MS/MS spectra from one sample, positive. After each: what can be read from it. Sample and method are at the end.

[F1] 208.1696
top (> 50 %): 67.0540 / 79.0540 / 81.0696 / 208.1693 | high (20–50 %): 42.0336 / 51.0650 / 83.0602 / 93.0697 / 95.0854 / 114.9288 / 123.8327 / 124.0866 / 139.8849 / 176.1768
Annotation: Ion formula probably C13H22NO+. Confidence 0.84. Observed at 27 s. CE 35.
Fragment ions: 208.1693: precursor; 95.0854: C7H11+; 93.0697: C7H9+; 81.0696: C6H9+; 79.0540: C6H7+; 67.0540: C5H7+; 42.0336: C2H4N+

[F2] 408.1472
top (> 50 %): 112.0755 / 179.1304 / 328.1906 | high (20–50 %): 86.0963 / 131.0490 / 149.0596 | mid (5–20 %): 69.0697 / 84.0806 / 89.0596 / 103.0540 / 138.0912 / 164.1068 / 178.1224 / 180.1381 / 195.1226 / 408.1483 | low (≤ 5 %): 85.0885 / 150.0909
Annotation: Candidate ion formulas, none certain: C20H26NO6S+, score 0.71. Top candidate: [M+H]+ of C20H25NO6S. If C20H26NO6S+: assigned ions: 328.1906 C20H26NO3+, 195.1226 C8H19O5+, 180.1381 C11H18NO+, 178.1224 C11H16NO+, 164.1068 C10H14NO+, 149.0596 C9H9O2+, 138.0912 C8H12NO+, 131.0490 C9H7O+, 112.0755 C6H10NO+, 103.0540 C8H7+, 89.0596 C4H9O2+, 86.0963 C5H12N+, 84.0806 C5H10N+, 69.0697 C5H9+. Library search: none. Observed at 48 s. CE 35.

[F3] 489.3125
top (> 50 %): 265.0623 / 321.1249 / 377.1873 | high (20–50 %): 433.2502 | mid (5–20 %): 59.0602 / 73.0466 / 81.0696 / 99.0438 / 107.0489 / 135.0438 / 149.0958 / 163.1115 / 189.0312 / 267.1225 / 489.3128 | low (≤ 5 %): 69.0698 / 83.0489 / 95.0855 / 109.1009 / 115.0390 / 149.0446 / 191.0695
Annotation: Likely formula C29H45O4P ([M+H]+, ion C29H46O4P+). Confidence 0.80. Observed at 55 s. CE 35.
Fragment ions: 489.3128: precursor; 433.2502: C25H38O4P+; 377.1873: C21H30O4P+; 321.1249: C17H22O4P+; 265.0623: C13H14O4P+; 189.0312: C7H10O4P+; 163.1115: C11H15O+; 149.0958: C10H13O+; 109.1009: C8H13+; 107.0489: C7H7O+; 95.0855: C7H11+; 83.0489: C5H7O+; 81.0696: C6H9+

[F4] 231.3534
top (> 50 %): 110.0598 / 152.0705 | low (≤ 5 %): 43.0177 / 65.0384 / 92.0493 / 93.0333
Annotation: Formula: undetermined. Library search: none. The spectrum may be mixed. Observed at 66 s. CE 35.

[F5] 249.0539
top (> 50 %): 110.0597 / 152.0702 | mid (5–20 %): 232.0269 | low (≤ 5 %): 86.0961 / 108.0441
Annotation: Tentatively Paracetamol sulfate, CC(=O)Nc1ccc(OS(=O)(=O)O)cc1 (C8H9NO5S, [M+NH4]+). Class: Organic sulfuric acids and derivatives. Confidence 0.69. Observed at 70 s. CE 35.
Fragment ions: 232.0269: C8H10NO5S+; 152.0702: C8H10NO2+; 110.0597: C6H8NO+; 86.0961: C5H12N+
Chance of each structure for C8H9NO5S [M+NH4]+: Paracetamol sulfate, CC(=O)Nc1ccc(OS(=O)(=O)O)cc1, p=0.69; something else, p=0.31

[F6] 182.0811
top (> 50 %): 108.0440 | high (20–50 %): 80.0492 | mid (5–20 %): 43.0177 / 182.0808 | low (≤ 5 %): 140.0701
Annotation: Ion formula probably C9H12NO3+. The call may need more than this one scan. Confidence 0.67. Observed at 74 s. CE 35.
Fragment ions: 182.0808: precursor; 108.0440: C6H6NO+; 80.0492: C5H6N+; 43.0177: C2H3O+

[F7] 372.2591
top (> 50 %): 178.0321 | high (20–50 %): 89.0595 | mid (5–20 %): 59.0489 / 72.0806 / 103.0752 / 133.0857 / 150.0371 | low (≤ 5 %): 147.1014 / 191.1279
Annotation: Ion formula C16H38NO8+; adduct and structure open. A better scan would help confirm this. Observed at 86 s. CE 35.

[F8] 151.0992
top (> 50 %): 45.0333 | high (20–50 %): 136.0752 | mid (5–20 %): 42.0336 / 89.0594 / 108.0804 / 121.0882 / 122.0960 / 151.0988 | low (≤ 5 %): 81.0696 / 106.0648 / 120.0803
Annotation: By mass alone: 136.0752 C8H10NO+, 122.0960 C8H12N+, 108.0804 C7H10N+, 42.0336 C2H4N+. Formula: undetermined. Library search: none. Observed at 87 s. CE 35.

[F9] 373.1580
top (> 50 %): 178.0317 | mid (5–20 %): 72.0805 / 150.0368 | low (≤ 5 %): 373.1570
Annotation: Tentatively Desacetyldiltiazem, COc1ccc(C2Sc3ccccc3N(CCN(C)C)C(=O)C2O)cc1 (C20H24N2O3S, [M+H]+). Confidence 0.59. Observed at 94 s. CE 35.
Fragment ions: 373.1570: precursor; 178.0317: C9H8NOS+; 150.0368: C8H8NS+; 72.0805: C4H10N+
Chance of each structure for C20H24N2O3S [M+H]+: Desacetyldiltiazem, COc1ccc(C2Sc3ccccc3N(CCN(C)C)C(=O)C2O)cc1, p=0.59; something else, p=0.41

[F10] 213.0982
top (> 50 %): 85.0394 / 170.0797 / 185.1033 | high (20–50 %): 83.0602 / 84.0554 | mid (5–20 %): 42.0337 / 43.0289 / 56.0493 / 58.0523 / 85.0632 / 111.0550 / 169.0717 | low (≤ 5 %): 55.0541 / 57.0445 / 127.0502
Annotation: Likely formula C8H12N4O3 ([M+H]+, ion C8H13N4O3+). The call may need more than this one scan. Confidence 0.70. Observed at 95 s. CE 35.
Fragment ions: 185.1033: C7H13N4O2+; 169.0717: C6H9N4O2+; 127.0502: C5H7N2O2+; 111.0550: C5H7N2O+; 85.0394: C3H5N2O+; 84.0554: C3H6N3+; 83.0602: C4H7N2+; 57.0445: C2H5N2+; 56.0493: C3H6N+; 42.0337: C2H4N+
Chance of each structure for C8H12N4O3 [M+H]+: CN(C=O)c1c(N)n(C)c(=O)n(C)c1=O, p=0.51; something else, p=0.49

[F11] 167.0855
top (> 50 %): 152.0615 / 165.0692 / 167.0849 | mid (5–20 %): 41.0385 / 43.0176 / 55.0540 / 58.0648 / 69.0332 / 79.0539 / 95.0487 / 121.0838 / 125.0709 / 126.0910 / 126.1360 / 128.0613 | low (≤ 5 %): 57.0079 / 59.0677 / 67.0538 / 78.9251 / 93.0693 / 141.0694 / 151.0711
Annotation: Ion formula C13H11+; adduct and structure open. Observed at 105 s. CE 35.

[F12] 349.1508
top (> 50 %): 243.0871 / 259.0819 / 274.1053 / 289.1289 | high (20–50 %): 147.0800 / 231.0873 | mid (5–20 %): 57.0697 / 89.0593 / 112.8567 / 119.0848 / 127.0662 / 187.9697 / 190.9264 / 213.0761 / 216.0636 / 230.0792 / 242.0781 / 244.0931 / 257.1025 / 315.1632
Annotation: Ion formula probably C16H21N4O5+. Confidence 0.66. Observed at 109 s. CE 35.
Fragment ions: 289.1289: C14H17N4O3+; 274.1053: C13H14N4O3+•; 259.0819: C12H11N4O3+; 257.1025: C13H13N4O2+; 243.0871: C12H11N4O2+; 231.0873: C11H11N4O2+; 216.0636: C10H8N4O2+•; 213.0761: C11H9N4O+; 147.0800: C10H11O+; 119.0848: C9H11+; 89.0593: C4H9O2+; 57.0697: C4H9+
Chance of each structure for C16H20N4O5 [M+H]+: COc1cc(C(OC(C)=O)c2cnc(N)nc2N)cc(OC)c1OC (in silico), p=0.17; something else, p=0.83

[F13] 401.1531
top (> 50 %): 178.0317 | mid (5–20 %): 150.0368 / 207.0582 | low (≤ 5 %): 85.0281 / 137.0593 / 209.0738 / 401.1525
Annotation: Tentatively N-Desmethyl Diltiazem, CNCCN1C(=O)C(OC(C)=O)C(c2ccc(OC)cc2)Sc2ccccc21 (C21H24N2O4S, [M+H]+). Class: Benzothiazepines. Confidence 0.66. Observed at 149 s. CE 35.
Fragment ions: 401.1525: precursor; 207.0582: C10H11N2OS+; 178.0317: C9H8NOS+; 150.0368: C8H8NS+; 137.0593: C8H9O2+
Chance of each structure for C21H24N2O4S [M+H]+: N-Desmethyl Diltiazem, CNCCN1C(=O)C(OC(C)=O)C(c2ccc(OC)cc2)Sc2ccccc21, p=0.66; something else, p=0.34

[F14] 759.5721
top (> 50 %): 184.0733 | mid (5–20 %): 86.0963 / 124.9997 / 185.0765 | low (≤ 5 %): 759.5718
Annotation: Tentatively the lipid PC 34:2 (C42H80NO8P, [M+H]+). The selected precursor is its M+1 isotope peak. Confidence 0.50. Observed at 157 s. CE 35.

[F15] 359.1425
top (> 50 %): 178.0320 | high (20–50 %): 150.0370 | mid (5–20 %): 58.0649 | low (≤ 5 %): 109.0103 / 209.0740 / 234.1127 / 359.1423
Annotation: [M+H]+ of C19H22N2O3S; a weak lead is Deacetyl-O-demethyldiltiazem, CN(C)CCN1C(=O)C(O)C(c2ccc(O)cc2)Sc2ccccc21 or something close to it. Class: Benzothiazepines. Confidence 0.52. Observed at 200 s. CE 35.
Fragment ions: 359.1423: precursor; 234.1127: C13H16NO3+; 209.0740: C10H13N2OS+; 178.0320: C9H8NOS+; 150.0370: C8H8NS+; 58.0649: C3H8N+
Chance of each structure for C19H22N2O3S [M+H]+: Deacetyl-O-demethyldiltiazem, CN(C)CCN1C(=O)C(O)C(c2ccc(O)cc2)Sc2ccccc21, p=0.30; CNCCN1C(=O)C(O)C(c2ccc(OC)cc2)Sc2ccccc21, p=0.10; something else, p=0.60

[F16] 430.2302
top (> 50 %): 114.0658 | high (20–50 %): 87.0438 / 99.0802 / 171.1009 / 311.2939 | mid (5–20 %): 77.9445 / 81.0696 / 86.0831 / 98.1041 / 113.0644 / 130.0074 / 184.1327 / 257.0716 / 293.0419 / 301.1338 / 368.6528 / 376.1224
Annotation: By mass alone: 171.1009 C9H15O3+, 114.0658 C4H8N3O+, 99.0802 C6H11O+, 87.0438 C4H7O2+, 81.0696 C6H9+. Formula: undetermined. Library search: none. Observed at 243 s. CE 35.

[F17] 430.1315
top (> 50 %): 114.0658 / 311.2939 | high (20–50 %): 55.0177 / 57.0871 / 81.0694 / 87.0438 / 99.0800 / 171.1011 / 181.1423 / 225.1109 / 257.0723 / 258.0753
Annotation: By mass alone: 171.1011 C9H15O3+, 114.0658 C4H8N3O+, 99.0800 C6H11O+, 87.0438 C4H7O2+, 81.0694 C6H9+, 55.0177 C3H3O+. Formula: undetermined. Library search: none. Observed at 245 s. CE 35.

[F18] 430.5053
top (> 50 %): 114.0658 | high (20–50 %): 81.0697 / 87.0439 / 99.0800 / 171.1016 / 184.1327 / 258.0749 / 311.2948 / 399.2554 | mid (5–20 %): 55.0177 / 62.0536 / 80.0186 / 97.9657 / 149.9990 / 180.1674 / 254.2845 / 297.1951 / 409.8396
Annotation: By mass alone: 114.0658 C4H8N3O+, 99.0800 C6H11O+, 87.0439 C4H7O2+, 81.0697 C6H9+, 55.0177 C3H3O+. Formula: undetermined. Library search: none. Observed at 247 s. CE 35.

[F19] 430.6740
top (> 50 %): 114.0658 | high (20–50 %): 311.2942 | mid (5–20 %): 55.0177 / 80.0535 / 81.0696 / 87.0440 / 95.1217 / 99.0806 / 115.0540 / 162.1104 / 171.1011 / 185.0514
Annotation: By mass alone: 171.1011 C9H15O3+, 115.0540 C9H7+, 114.0658 C4H8N3O+, 87.0440 C4H7O2+, 81.0696 C6H9+, 55.0177 C3H3O+. Formula: undetermined. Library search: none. Observed at 249 s. CE 35.

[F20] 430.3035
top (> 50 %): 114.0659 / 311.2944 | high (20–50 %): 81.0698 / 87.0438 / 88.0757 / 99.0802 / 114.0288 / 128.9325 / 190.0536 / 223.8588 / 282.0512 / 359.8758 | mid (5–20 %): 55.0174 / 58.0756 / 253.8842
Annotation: By mass alone: 114.0659 C4H8N3O+, 99.0802 C6H11O+, 88.0757 C4H10NO+, 87.0438 C4H7O2+, 81.0698 C6H9+, 55.0174 C3H3O+. Formula: undetermined. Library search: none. Observed at 250 s. CE 35.

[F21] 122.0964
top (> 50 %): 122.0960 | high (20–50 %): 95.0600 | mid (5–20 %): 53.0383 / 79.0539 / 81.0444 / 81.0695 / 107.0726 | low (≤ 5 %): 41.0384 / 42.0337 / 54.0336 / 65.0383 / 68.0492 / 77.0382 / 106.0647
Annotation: Likely formula C8H11N ([M+H]+, ion C8H12N+). Class: Pyridines and derivatives. Confidence 0.98. Observed at 265 s. CE 35.
Fragment ions: 122.0960: precursor; 107.0726: C7H9N+•; 106.0647: C7H8N+; 81.0695: C6H9+; 79.0539: C6H7+; 77.0382: C6H5+; 68.0492: C4H6N+; 54.0336: C3H4N+; 53.0383: C4H5+; 42.0337: C2H4N+; 41.0384: C3H5+
Chance of each structure for C8H11N [M+H]+: 2,4,6-Trimethylpyridine, Cc1cc(C)nc(C)c1, p=0.38; 2,3,6-trimethylpyridine, Cc1ccc(C)c(C)n1, p=0.15; something else, p=0.47

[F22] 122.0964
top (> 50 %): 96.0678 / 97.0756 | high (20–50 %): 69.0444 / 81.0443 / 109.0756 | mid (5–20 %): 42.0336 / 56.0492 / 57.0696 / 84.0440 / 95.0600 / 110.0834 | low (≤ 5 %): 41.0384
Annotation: Ion formula C8H12N+; adduct and structure open. A better scan would help confirm this. Much of the strong signal is not assigned to this ion. Observed at 291 s. CE 35.

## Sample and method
Source: Homo sapiens
Instrument: Thermo Orbitrap Fusion Lumos Tribrid
This injection: method: HILIC positive; material: bone marrow serum; time: day 28 after CAR T infusion; treatment: CD19 CAR T cell therapy; clinical group: leukemia, short-term responder to CD19 CAR T therapy; sample source: Bone marrow serum
Project: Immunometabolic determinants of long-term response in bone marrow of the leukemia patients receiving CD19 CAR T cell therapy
